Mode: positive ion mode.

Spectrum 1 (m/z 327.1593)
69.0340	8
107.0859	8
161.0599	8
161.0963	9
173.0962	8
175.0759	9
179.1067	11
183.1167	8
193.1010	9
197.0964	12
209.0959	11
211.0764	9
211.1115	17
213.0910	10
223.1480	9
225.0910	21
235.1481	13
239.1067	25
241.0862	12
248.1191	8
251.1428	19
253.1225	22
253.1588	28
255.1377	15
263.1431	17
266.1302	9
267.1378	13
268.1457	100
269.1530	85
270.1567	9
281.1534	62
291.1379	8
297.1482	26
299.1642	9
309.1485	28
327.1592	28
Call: By mass alone: 107.0859 C8H11+, 69.0340 C4H5O+. No confident formula. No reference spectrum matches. RT 8.5 min.

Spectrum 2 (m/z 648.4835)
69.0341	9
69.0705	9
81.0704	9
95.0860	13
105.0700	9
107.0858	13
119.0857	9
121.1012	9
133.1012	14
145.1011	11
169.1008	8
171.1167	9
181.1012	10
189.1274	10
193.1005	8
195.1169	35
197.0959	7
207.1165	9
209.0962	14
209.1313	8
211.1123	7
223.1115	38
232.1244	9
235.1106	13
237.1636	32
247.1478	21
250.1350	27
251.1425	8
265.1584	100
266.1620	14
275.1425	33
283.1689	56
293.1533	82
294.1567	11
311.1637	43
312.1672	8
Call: By mass alone: 171.1167 C13H15+, 119.0857 C9H11+, 107.0858 C8H11+, 105.0700 C8H9+, 95.0860 C7H11+, 81.0704 C6H9+, 69.0705 C5H9+, 69.0341 C4H5O+. No confident formula. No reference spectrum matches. RT 8.6 min.

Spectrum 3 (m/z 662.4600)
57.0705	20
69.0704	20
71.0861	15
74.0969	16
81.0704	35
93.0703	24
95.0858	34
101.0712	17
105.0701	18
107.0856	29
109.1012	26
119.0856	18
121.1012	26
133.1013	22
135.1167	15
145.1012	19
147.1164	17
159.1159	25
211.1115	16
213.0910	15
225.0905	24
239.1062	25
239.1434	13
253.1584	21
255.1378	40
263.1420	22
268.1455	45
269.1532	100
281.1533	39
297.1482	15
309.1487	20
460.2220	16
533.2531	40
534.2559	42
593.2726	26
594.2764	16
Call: By mass alone: 119.0856 C9H11+, 109.1012 C8H13+, 107.0856 C8H11+, 105.0701 C8H9+, 101.0712 C4H9N2O+, 95.0858 C7H11+, 93.0703 C7H9+, 81.0704 C6H9+, 74.0969 C4H12N+, 71.0861 C5H11+, 69.0704 C5H9+, 57.0705 C4H9+. No confident formula. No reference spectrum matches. RT 8.5 min.

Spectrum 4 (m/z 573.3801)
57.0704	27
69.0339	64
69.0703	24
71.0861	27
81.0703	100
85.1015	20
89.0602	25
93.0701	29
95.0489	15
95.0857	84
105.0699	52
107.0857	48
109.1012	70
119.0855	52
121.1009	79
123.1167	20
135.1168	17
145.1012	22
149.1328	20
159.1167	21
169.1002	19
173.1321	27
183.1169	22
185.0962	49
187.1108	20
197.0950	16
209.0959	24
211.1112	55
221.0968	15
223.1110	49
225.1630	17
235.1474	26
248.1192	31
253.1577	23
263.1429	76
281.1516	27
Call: By mass alone: 159.1167 C12H15+, 149.1328 C11H17+, 123.1167 C9H15+, 119.0855 C9H11+, 109.1012 C8H13+, 107.0857 C8H11+, 105.0699 C8H9+, 95.0857 C7H11+, 95.0489 C6H7O+, 93.0701 C7H9+, 89.0602 C4H9O2+, 85.1015 C6H13+, 81.0703 C6H9+, 71.0861 C5H11+, 69.0703 C5H9+, 69.0339 C4H5O+, 57.0704 C4H9+. Commonly read as 89.0602 (polyethylene glycol unit), though other structures fit. No confident formula. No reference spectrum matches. RT 8.6 min.

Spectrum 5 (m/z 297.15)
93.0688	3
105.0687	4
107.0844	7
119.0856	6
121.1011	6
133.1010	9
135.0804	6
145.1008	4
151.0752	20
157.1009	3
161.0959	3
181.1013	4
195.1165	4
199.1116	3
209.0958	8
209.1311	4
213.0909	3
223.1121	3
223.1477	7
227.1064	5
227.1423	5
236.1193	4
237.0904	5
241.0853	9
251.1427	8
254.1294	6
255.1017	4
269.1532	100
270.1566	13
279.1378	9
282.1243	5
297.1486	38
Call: By mass alone: 135.0804 C9H11O+, 119.0856 C9H11+. No confident formula. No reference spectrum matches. RT 8.5 min.

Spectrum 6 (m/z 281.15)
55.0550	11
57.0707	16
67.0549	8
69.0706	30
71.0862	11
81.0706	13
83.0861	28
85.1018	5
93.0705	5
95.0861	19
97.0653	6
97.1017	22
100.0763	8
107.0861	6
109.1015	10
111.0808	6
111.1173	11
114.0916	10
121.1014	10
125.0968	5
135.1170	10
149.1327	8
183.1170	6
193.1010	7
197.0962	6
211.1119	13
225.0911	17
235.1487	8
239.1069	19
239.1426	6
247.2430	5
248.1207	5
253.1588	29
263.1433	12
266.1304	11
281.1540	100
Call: By mass alone: 149.1327 C11H17+, 125.0968 C8H13O+, 114.0916 C6H12NO+, 111.1173 C8H15+, 111.0808 C7H11O+, 109.1015 C8H13+, 107.0861 C8H11+, 100.0763 C5H10NO+, 97.1017 C7H13+, 97.0653 C6H9O+, 95.0861 C7H11+, 93.0705 C7H9+, 85.1018 C6H13+, 83.0861 C6H11+. No confident formula. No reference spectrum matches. RT 8.5 min.

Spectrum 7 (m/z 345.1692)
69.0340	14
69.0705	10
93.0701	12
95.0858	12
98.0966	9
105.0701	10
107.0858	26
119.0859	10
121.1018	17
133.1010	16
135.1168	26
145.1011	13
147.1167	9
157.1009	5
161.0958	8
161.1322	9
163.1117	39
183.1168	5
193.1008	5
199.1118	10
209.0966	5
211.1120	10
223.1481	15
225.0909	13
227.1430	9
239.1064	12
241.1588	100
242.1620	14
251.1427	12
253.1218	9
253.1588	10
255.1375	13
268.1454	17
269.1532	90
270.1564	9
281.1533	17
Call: By mass alone: 163.1117 C11H15O+, 161.1322 C12H17+, 157.1009 C12H13+, 147.1167 C11H15+, 119.0859 C9H11+, 107.0858 C8H11+, 105.0701 C8H9+, 98.0966 C6H12N+, 95.0858 C7H11+, 93.0701 C7H9+, 69.0705 C5H9+, 69.0340 C4H5O+. No confident formula. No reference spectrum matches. RT 8.6 min.

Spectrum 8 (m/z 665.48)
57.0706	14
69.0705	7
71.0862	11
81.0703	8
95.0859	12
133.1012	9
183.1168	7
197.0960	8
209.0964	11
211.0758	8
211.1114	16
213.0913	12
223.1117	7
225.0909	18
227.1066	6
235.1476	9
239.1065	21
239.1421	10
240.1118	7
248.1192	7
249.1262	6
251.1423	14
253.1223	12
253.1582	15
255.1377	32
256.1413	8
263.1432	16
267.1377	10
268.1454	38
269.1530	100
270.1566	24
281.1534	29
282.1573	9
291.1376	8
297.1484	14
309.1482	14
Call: By mass alone: 95.0859 C7H11+, 81.0703 C6H9+, 69.0705 C5H9+. No confident formula. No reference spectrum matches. RT 8.5 min.

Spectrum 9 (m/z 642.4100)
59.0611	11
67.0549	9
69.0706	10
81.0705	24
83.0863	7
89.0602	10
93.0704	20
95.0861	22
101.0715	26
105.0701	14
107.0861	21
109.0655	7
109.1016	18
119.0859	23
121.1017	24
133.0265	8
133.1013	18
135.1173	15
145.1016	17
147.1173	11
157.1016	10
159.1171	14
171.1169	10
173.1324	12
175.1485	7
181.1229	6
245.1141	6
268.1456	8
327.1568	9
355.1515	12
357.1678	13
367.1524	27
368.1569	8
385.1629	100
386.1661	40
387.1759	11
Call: By mass alone: 173.1324 C13H17+, 171.1169 C13H15+, 159.1171 C12H15+, 157.1016 C12H13+, 147.1173 C11H15+, 119.0859 C9H11+, 109.1016 C8H13+, 109.0655 C7H9O+, 107.0861 C8H11+, 105.0701 C8H9+, 101.0715 C4H9N2O+, 95.0861 C7H11+, 93.0704 C7H9+, 89.0602 C4H9O2+. No confident formula. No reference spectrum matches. RT 8.5 min.

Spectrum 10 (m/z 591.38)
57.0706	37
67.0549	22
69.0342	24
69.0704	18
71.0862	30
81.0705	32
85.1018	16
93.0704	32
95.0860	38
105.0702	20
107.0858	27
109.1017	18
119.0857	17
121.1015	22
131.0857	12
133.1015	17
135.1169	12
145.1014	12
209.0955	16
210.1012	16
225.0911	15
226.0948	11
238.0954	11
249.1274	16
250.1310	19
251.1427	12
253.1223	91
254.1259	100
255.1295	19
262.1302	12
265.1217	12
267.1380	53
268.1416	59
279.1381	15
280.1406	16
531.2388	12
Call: By mass alone: 131.0857 C10H11+, 119.0857 C9H11+, 109.1017 C8H13+, 107.0858 C8H11+, 105.0702 C8H9+, 95.0860 C7H11+, 93.0704 C7H9+, 85.1018 C6H13+, 81.0705 C6H9+, 69.0704 C5H9+. No confident formula. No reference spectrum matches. RT 8.5 min.

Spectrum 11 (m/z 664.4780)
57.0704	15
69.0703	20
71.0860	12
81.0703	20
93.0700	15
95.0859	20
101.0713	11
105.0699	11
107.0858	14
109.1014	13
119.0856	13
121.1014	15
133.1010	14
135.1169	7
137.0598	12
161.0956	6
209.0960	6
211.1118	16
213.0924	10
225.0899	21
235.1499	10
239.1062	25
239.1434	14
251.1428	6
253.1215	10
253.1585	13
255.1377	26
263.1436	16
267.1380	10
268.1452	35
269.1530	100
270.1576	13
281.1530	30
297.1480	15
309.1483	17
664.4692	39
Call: By mass alone: 119.0856 C9H11+, 109.1014 C8H13+, 107.0858 C8H11+, 105.0699 C8H9+, 101.0713 C4H9N2O+, 95.0859 C7H11+, 93.0700 C7H9+, 81.0703 C6H9+, 71.0860 C5H11+, 69.0703 C5H9+, 57.0704 C4H9+. No confident formula. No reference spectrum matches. RT 8.6 min.

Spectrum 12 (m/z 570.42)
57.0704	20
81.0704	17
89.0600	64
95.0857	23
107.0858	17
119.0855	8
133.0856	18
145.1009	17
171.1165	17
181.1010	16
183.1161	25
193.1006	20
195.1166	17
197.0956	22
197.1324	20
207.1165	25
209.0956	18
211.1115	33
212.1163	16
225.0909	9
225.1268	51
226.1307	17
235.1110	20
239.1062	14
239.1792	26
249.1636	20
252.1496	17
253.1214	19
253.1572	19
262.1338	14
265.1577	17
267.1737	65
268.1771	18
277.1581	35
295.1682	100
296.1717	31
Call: By mass alone: 119.0855 C9H11+, 107.0858 C8H11+, 95.0857 C7H11+, 89.0600 C4H9O2+, 81.0704 C6H9+, 57.0704 C4H9+. Commonly read as 89.0600 (polyethylene glycol unit), though other structures fit. No confident formula. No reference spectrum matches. RT 8.6 min.

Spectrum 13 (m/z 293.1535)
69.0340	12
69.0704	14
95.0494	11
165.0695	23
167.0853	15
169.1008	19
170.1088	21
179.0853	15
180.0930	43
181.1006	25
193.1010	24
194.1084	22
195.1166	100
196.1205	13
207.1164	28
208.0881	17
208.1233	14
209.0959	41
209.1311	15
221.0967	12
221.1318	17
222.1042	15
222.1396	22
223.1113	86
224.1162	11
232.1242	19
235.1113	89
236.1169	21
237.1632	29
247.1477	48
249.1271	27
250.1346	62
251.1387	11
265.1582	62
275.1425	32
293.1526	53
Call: By mass alone: 95.0494 C6H7O+, 69.0704 C5H9+, 69.0340 C4H5O+. No confident formula. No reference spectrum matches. RT 8.6 min.

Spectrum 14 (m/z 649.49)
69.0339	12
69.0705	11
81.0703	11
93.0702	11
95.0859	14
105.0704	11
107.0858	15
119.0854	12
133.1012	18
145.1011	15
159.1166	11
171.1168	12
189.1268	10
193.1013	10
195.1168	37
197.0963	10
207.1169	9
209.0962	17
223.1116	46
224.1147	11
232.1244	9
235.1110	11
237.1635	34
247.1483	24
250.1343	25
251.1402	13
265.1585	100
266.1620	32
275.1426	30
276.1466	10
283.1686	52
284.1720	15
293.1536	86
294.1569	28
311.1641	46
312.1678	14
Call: By mass alone: 171.1168 C13H15+, 159.1166 C12H15+, 119.0854 C9H11+, 107.0858 C8H11+, 105.0704 C8H9+, 95.0859 C7H11+, 93.0702 C7H9+, 81.0703 C6H9+, 69.0339 C4H5O+. No confident formula. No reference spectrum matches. RT 8.6 min.

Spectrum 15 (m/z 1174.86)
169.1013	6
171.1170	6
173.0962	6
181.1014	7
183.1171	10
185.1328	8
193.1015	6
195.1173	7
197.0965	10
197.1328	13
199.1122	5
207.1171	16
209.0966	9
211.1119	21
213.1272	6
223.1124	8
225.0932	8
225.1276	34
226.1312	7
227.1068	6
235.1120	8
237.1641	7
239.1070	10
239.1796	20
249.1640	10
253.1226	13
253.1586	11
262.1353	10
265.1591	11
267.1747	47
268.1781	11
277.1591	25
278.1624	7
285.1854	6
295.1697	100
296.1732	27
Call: By mass alone: 171.1170 C13H15+, 169.1013 C13H13+. No confident formula. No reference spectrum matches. RT 8.6 min.

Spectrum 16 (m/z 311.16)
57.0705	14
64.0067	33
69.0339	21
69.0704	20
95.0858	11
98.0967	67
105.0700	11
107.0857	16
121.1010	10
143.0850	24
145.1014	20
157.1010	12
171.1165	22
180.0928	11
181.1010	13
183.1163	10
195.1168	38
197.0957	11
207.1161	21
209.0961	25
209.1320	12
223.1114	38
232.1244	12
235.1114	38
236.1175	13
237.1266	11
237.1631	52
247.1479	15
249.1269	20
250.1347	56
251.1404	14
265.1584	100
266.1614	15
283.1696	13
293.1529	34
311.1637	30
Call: By mass alone: 157.1010 C12H13+, 107.0857 C8H11+, 105.0700 C8H9+, 98.0967 C6H12N+, 95.0858 C7H11+, 69.0704 C5H9+, 69.0339 C4H5O+. No confident formula. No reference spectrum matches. RT 8.6 min.

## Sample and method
Species: Euphorbiaceae
Instrument: Q-Exactive Plus
Preparation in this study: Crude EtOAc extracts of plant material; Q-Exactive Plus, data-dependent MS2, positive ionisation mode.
Sample metadata: method: Q-Exactive Plus, ddMS2, positive mode; extract: ethyl acetate; setting: New Caledonia; material: plant crude extract
Project: New Caledonian Euphorbiaceae part1
Accession: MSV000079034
